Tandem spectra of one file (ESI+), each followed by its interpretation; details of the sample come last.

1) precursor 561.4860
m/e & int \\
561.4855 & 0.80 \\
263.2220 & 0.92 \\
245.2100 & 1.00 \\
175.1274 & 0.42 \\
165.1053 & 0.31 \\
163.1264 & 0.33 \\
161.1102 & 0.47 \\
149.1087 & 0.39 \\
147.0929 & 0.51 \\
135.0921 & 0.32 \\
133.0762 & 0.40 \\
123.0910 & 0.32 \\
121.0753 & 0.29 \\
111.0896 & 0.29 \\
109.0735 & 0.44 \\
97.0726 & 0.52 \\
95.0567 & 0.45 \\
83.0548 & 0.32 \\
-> By mass alone: 135.0921 C8H11N2+, 133.0762 C8H9N2+, 123.0910 C7H11N2+, 121.0753 C7H9N2+. No confident formula. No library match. Retention time: 6.0 min.

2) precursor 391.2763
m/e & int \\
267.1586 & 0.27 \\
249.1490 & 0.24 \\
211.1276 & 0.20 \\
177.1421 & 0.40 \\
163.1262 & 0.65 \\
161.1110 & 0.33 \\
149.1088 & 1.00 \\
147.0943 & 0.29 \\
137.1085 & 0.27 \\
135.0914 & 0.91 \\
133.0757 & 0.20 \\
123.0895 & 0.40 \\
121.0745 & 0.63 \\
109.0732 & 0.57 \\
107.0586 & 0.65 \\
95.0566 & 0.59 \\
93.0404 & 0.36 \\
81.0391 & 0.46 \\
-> By mass alone: 135.0914 C8H11N2+, 133.0757 C8H9N2+. No confident formula. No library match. Retention time: 6.2 min.

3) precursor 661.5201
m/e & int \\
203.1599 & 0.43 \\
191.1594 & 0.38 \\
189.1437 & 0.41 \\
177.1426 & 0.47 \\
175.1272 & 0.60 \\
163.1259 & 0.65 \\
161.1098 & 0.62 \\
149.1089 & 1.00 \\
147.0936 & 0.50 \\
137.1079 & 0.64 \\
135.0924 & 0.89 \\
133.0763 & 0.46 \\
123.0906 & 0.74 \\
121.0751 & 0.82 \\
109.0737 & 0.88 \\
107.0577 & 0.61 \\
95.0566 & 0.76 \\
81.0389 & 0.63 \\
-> By mass alone: 137.1079 C8H13N2+, 133.0763 C8H9N2+. No confident formula. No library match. Retention time: 6.3 min.

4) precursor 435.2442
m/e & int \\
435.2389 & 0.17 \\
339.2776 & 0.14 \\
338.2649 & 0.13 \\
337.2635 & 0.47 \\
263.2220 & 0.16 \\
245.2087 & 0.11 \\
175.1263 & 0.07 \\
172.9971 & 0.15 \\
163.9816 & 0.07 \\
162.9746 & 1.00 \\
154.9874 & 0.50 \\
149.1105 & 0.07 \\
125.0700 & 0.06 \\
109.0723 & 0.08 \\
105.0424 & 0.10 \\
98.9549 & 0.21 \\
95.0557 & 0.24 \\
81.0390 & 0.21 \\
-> No confident formula. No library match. Retention time: 6.1 min.

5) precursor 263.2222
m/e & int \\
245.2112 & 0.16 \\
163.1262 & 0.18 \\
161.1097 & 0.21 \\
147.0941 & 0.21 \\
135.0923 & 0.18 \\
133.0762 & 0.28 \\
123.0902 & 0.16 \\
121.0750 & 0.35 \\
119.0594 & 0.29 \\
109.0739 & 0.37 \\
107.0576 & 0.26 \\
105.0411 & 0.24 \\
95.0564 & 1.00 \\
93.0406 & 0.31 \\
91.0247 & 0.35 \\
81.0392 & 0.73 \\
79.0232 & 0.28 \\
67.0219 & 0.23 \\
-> Losses from the precursor: H2O to 245.2112. By mass alone: 133.0762 C8H9N2+. No confident formula. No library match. Retention time: 5.8 min.

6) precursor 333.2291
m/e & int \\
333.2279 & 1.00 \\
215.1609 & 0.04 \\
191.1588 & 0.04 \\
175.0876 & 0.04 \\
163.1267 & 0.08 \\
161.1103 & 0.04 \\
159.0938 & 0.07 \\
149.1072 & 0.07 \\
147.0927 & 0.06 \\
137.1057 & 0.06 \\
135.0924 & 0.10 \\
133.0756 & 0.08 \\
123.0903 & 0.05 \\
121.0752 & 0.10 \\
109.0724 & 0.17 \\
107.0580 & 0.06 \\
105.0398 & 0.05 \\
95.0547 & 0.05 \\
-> Tentative composition C18H29N4O2+. Retention time: 5.6 min.

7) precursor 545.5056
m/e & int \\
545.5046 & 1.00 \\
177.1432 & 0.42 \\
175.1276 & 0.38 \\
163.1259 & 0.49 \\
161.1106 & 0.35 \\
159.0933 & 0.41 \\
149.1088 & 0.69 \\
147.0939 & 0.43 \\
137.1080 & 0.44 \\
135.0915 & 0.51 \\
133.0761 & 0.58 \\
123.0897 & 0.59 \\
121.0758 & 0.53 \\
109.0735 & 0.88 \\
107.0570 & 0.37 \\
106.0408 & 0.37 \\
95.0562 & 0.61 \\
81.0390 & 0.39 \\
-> By mass alone: 137.1080 C8H13N2+, 135.0915 C8H11N2+, 133.0761 C8H9N2+, 121.0758 C7H9N2+. No confident formula. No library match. Retention time: 6.3 min.

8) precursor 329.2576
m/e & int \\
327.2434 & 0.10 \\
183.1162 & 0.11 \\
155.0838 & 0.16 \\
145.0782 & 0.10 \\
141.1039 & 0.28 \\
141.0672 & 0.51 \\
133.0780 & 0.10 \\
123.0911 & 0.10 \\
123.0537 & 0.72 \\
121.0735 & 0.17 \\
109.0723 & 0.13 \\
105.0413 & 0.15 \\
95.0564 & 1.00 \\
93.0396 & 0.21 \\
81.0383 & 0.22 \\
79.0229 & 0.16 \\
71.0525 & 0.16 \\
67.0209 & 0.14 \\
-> Tentative composition C21H33N2O+. A better scan would help confirm this. Some main peaks are unassigned, so the spectrum may be mixed. Retention time: 5.3 min.

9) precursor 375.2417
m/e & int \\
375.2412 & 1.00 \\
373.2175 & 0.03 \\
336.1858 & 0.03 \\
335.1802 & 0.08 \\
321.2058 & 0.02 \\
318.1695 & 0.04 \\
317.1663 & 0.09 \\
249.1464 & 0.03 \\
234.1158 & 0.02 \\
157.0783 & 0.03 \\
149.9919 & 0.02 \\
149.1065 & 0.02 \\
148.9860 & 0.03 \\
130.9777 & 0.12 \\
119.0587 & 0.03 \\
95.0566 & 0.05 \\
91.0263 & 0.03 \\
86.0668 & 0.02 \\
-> By mass alone: 149.1065 C9H13N2+. No confident formula. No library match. Retention time: 5.5 min.

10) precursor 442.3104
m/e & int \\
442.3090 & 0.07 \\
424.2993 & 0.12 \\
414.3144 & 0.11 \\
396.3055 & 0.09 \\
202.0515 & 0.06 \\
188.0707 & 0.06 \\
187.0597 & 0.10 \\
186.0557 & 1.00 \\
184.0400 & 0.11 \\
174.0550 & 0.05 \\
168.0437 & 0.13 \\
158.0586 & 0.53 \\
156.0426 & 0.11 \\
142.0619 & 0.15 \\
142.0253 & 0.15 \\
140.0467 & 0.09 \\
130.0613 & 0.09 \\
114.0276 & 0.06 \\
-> Losses from the precursor: H2O to 424.2993, CO to 414.3144. No confident formula. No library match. Retention time: 5.3 min.

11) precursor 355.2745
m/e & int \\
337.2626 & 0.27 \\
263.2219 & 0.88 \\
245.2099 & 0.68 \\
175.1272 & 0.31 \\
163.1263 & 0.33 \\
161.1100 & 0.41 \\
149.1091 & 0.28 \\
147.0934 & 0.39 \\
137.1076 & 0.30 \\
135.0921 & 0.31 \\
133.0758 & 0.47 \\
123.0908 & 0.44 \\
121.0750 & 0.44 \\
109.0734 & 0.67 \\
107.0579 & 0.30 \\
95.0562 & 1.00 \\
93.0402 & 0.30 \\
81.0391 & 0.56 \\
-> Losses from the precursor: H2O to 337.2626. By mass alone: 137.1076 C8H13N2+, 135.0921 C8H11N2+, 133.0758 C8H9N2+, 123.0908 C7H11N2+. No confident formula. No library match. Retention time: 5.7 min.

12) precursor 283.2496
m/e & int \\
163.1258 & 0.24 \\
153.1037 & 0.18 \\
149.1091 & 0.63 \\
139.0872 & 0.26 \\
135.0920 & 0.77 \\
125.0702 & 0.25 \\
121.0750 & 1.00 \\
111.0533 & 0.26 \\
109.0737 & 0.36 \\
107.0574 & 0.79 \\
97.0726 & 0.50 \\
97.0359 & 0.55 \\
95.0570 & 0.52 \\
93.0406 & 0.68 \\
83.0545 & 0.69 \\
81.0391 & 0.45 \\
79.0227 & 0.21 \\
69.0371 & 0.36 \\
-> By mass alone: 139.0872 C7H11N2O+. No confident formula. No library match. Retention time: 6.3 min.

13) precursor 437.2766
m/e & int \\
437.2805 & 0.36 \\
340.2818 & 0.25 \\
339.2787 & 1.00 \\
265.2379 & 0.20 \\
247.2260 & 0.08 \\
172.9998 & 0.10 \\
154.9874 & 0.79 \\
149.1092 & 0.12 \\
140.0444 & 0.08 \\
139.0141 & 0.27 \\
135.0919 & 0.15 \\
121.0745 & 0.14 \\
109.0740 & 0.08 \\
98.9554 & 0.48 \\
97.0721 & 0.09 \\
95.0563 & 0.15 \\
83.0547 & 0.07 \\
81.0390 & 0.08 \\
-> By mass alone: 139.0141 C5H3N2O3+, 135.0919 C8H11N2+. No confident formula. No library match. Retention time: 5.4 min.

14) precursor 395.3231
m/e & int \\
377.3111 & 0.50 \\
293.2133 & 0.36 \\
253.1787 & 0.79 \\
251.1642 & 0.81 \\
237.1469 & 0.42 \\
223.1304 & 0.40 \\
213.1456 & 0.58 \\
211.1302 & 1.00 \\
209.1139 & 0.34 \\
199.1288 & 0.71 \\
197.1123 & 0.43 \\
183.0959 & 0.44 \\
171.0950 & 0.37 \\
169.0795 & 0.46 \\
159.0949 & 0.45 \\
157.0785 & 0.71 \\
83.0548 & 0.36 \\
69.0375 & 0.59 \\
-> Losses from the precursor: H2O to 377.3111. No confident formula. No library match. Retention time: 5.9 min.

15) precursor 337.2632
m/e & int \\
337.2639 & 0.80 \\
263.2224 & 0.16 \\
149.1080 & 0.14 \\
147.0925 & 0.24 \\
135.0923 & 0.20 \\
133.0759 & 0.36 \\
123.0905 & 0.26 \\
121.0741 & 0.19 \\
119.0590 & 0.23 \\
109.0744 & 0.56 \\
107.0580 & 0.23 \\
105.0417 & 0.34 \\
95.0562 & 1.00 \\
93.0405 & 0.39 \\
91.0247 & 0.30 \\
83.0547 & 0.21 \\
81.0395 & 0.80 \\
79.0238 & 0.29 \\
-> By mass alone: 133.0759 C8H9N2+. No confident formula. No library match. Retention time: 5.8 min.

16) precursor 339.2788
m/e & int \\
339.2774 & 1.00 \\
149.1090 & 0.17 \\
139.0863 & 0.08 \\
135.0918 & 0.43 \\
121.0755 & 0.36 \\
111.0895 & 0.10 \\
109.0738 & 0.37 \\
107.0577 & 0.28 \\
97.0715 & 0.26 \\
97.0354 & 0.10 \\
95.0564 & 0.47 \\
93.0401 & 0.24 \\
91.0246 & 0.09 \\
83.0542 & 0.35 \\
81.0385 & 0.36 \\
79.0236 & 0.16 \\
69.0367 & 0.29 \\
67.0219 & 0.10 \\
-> By mass alone: 135.0918 C8H11N2+, 121.0755 C7H9N2+. No confident formula. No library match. Retention time: 6.0 min.

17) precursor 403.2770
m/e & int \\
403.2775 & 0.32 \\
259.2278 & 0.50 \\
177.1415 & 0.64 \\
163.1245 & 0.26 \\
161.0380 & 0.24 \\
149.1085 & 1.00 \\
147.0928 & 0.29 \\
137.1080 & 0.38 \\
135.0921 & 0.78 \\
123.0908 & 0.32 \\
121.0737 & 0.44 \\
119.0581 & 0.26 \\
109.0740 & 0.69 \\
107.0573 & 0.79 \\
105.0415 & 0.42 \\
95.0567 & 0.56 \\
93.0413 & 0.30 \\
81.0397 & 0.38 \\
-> By mass alone: 137.1080 C8H13N2+, 135.0921 C8H11N2+, 123.0908 C7H11N2+. No confident formula. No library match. Retention time: 6.2 min.

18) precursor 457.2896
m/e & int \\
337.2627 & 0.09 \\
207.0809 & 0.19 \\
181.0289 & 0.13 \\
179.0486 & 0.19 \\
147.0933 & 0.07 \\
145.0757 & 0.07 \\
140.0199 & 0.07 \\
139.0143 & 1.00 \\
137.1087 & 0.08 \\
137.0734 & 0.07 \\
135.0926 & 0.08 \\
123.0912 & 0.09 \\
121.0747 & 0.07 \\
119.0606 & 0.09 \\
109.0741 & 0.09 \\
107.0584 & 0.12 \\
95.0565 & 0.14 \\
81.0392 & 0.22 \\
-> By mass alone: 145.0757 C9H9N2+, 123.0912 C7H11N2+, 119.0606 C7H7N2+. No confident formula. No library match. Retention time: 5.7 min.

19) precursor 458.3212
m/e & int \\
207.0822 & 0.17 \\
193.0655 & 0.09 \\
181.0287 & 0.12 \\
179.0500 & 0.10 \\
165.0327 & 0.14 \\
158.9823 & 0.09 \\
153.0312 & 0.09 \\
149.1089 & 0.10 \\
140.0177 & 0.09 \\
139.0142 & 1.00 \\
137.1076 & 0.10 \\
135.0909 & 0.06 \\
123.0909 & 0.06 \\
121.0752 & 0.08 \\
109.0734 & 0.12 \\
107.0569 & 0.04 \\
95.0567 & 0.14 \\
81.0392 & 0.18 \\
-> By mass alone: 137.1076 C8H13N2+, 135.0909 C8H11N2+, 123.0909 C7H11N2+, 121.0752 C7H9N2+. No confident formula. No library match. Retention time: 6.3 min.

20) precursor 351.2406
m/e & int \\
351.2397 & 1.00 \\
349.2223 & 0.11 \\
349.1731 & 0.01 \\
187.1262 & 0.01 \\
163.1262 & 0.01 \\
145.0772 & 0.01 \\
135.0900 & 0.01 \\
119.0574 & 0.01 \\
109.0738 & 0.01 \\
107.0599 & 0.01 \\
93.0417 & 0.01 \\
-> Tentative composition C21H32N2NaO+. Another ion of the same compound would help confirm this. Retention time: 5.3 min.

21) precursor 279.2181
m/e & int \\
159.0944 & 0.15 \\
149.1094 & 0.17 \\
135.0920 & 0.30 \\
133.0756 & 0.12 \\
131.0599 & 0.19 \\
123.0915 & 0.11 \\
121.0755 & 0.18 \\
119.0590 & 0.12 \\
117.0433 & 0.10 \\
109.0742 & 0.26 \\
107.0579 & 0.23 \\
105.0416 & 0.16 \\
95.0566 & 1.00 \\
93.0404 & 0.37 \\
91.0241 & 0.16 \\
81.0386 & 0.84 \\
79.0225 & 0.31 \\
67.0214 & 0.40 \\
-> By mass alone: 135.0920 C8H11N2+, 133.0756 C8H9N2+, 123.0915 C7H11N2+, 121.0755 C7H9N2+. No confident formula. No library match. Retention time: 5.6 min.

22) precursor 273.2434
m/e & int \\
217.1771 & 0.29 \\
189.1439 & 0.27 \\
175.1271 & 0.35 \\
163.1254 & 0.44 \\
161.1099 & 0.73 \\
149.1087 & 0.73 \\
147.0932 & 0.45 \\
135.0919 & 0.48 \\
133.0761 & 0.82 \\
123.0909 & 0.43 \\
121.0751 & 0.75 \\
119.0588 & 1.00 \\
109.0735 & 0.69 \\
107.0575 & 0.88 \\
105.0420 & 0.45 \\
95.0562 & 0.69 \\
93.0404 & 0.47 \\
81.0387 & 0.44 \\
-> No confident formula. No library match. Retention time: 6.3 min.

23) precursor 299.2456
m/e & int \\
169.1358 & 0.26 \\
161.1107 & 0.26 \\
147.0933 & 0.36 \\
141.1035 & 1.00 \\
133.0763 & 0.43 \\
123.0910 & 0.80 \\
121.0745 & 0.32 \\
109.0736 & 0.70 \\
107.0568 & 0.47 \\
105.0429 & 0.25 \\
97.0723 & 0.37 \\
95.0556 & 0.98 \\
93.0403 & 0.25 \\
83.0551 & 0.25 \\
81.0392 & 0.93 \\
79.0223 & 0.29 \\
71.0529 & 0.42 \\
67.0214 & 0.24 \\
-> By mass alone: 123.0910 C7H11N2+. No confident formula. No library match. Retention time: 5.6 min.

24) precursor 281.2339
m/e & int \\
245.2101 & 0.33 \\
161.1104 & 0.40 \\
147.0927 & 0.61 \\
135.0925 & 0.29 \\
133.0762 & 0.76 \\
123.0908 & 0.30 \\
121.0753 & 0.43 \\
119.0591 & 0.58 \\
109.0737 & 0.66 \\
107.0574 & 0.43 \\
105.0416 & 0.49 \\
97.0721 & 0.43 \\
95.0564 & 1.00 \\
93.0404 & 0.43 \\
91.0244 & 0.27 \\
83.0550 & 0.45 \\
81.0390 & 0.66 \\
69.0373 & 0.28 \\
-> By mass alone: 123.0908 C7H11N2+, 121.0753 C7H9N2+. No confident formula. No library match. Retention time: 6.0 min.

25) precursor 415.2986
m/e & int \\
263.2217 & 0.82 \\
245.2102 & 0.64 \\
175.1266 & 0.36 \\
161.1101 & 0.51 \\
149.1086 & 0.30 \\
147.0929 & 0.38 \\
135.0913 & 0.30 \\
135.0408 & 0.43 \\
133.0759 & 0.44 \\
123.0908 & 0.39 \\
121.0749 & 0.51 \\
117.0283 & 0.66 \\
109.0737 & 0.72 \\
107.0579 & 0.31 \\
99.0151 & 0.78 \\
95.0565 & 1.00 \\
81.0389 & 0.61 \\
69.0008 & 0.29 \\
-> By mass alone: 135.0913 C8H11N2+, 133.0759 C8H9N2+, 123.0908 C7H11N2+. No confident formula. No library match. Retention time: 5.3 min.

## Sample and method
Source given for the study: Several mushrooms species
Mass spectrometer: impact HD
Study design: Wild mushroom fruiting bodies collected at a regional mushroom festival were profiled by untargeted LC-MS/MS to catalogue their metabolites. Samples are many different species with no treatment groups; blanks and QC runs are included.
Material: mushroom fruiting body tissue
Extract: methanol
Setting: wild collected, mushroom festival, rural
Project: Mount Pisgah Mushrooms 2019 Samples
